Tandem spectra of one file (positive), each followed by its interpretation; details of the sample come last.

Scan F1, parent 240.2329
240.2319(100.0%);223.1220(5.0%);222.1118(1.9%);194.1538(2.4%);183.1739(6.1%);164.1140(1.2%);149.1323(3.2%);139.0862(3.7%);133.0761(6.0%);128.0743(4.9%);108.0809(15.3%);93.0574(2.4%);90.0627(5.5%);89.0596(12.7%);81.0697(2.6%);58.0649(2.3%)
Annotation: Ion formula probably C15H30NO+. This spectrum alone may not be enough to confirm it.

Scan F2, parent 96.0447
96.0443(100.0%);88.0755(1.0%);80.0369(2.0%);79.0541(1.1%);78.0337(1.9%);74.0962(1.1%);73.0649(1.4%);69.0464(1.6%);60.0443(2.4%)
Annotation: Likely formula C5H5NO ([M+H]+, ion C5H6NO+).

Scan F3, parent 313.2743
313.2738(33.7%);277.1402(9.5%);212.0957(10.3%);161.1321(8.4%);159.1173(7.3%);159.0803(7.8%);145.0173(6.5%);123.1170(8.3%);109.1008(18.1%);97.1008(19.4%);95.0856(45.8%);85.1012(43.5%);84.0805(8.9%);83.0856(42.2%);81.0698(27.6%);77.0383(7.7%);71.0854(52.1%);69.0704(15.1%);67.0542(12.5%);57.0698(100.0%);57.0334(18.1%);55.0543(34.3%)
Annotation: Probably MG 16:0, C19H38O4, as [M+H-H2O]+.
Assigned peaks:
- 313.2738 precursor
- 161.1321 C12H17+
- 159.1173 C12H15+
- 123.1170 C9H15+
- 109.1008 C8H13+
- 97.1008 C7H13+
- 95.0856 C7H11+
- 85.1012 C6H13+
- 83.0856 C6H11+
- 81.0698 C6H9+
- 77.0383 C6H5+
- 71.0854 C5H11+
- 69.0704 C5H9+
- 67.0542 C5H7+
- 57.0698 C4H9+
- 57.0334 C3H5O+
- 55.0543 C4H7+

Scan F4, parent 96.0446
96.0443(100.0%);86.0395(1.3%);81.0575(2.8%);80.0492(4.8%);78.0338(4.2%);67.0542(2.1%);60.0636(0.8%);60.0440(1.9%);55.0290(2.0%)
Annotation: Likely formula C5H5NO ([M+H]+, ion C5H6NO+).

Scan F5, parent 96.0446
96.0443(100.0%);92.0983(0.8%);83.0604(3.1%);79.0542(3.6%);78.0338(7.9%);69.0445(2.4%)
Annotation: Likely formula C5H5NO ([M+H]+, ion C5H6NO+).

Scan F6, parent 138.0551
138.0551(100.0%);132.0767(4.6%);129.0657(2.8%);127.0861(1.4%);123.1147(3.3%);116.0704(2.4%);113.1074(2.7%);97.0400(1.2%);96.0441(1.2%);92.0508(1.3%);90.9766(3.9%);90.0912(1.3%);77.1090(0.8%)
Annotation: Ion formula probably C7H8NO2+.

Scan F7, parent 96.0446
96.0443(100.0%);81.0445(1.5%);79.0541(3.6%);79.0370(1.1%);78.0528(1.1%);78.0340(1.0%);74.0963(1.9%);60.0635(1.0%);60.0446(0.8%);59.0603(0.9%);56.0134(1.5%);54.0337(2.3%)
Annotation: Likely formula C5H5NO ([M+H]+, ion C5H6NO+).

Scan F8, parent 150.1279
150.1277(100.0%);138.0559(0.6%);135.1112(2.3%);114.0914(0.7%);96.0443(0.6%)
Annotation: The ion is C10H16N+.

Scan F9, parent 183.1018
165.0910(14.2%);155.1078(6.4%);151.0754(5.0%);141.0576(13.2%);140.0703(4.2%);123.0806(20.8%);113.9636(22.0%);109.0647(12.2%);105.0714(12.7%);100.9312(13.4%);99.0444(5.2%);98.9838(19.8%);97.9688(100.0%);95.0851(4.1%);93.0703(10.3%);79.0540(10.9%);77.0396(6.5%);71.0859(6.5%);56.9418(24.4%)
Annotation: Precursor loses H2O to 165.0910, C2H4O2 to 123.0806. Small ions: 123.0806 C8H11O+, 109.0647 C7H9O+, 99.0444 C5H7O2+, 93.0703 C7H9+, 79.0540 C6H7+, 71.0859 C5H11+.

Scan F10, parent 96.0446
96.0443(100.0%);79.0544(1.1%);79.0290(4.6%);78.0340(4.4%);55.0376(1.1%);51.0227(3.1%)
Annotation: Likely formula C5H5NO ([M+H]+, ion C5H6NO+).
Possible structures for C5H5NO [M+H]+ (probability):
- 2-Pyridone, O=c1cccc[nH]1: 0.46
- 4-Pyridinol, O=c1cc[nH]cc1: 0.08
- 3-hydroxypyridine, Oc1cccnc1: 0.07
- not listed: 0.39
Assigned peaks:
- 96.0443 precursor
- 78.0340 C5H4N+
- 51.0227 C4H3+

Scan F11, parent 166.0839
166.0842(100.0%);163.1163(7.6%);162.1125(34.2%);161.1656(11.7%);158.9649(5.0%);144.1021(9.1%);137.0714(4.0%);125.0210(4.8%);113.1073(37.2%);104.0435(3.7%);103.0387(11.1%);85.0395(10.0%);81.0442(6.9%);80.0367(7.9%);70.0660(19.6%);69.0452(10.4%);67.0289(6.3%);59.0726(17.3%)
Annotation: Small ions: 137.0714 C7H9N2O+.

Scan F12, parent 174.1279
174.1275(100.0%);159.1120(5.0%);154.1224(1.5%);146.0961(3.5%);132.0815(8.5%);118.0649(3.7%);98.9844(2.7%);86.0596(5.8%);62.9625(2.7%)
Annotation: Likely formula C12H15N ([M+H]+, ion C12H16N+).

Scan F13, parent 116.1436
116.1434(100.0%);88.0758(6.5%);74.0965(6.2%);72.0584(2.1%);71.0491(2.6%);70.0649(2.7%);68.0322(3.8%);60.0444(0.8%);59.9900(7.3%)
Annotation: Likely formula C7H17N ([M+H]+, ion C7H18N+).

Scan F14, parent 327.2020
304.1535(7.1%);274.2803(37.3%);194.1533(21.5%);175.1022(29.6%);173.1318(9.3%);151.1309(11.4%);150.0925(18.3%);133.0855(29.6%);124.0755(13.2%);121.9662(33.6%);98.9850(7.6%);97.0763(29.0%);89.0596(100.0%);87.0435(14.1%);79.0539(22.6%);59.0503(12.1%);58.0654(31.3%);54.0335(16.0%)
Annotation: Likely heptaethylene glycol, OCCOCCOCCOCCOCCOCCOCCO (C14H30O8, [M+H]+). Some main peaks are unassigned, so the spectrum may be mixed.

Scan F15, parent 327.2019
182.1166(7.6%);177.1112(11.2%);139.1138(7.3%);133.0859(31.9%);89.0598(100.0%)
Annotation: [M+H]+ of C14H30O8; best candidate, uncertain: heptaethylene glycol, OCCOCCOCCOCCOCCOCCOCCO. This spectrum alone may not be enough to confirm it.
Possible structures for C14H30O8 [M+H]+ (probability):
- heptaethylene glycol, OCCOCCOCCOCCOCCOCCOCCO: 0.59
- not listed: 0.41
Assigned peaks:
- 177.1112 C8H17O4+
- 133.0859 C6H13O3+
- 89.0598 C4H9O2+

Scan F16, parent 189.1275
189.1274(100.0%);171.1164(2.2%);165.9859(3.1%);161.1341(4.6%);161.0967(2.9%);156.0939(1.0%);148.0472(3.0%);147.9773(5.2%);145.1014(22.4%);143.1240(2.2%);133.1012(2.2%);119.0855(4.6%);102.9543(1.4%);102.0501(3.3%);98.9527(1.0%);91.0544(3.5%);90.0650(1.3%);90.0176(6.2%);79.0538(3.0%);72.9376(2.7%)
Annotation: Likely formula C13H16O ([M+H]+, ion C13H17O+).
Assigned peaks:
- 189.1274 precursor
- 171.1164 C13H15+
- 161.0967 C11H13O+
- 145.1014 C11H13+
- 133.1012 C10H13+
- 119.0855 C9H11+
- 91.0544 C7H7+
- 79.0538 C6H7+

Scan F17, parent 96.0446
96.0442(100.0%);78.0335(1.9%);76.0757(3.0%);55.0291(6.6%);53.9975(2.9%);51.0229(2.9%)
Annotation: Likely formula C5H5NO ([M+H]+, ion C5H6NO+).

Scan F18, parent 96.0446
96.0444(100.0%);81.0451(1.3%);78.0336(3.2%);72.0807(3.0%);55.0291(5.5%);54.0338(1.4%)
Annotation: Likely formula C5H5NO ([M+H]+, ion C5H6NO+).

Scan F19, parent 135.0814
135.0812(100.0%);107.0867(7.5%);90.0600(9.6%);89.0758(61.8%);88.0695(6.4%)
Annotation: Precursor loses CO to 107.0867, CH3NO to 90.0600, CH2O2 to 89.0758.

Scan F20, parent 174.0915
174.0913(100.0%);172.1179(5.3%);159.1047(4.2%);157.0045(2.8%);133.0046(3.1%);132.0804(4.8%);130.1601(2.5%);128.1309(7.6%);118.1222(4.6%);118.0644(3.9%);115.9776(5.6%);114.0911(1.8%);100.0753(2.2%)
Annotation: Ion formula probably C11H12NO+. This spectrum alone may not be enough to confirm it.

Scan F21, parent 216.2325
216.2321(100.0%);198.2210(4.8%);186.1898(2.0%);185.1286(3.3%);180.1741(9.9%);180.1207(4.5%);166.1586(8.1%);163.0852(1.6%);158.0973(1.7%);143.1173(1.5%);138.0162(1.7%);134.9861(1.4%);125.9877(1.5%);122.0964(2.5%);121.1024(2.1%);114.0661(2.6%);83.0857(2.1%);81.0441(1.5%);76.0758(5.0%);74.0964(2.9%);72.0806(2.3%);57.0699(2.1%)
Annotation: Ion formula probably C13H30NO+.

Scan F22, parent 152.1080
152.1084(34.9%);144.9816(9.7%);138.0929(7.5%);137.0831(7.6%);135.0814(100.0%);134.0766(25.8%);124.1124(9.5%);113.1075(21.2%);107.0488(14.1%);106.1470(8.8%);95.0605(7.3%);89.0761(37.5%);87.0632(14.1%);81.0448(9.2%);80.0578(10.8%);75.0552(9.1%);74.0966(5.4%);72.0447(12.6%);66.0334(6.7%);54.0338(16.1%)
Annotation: Precursor loses NH3 to 135.0814, C2H7N to 107.0488. Small ions: 124.1124 C8H14N+, 74.0966 C4H12N+, 72.0447 C3H6NO+, 66.0334 C4H4N+, 54.0338 C3H4N+.
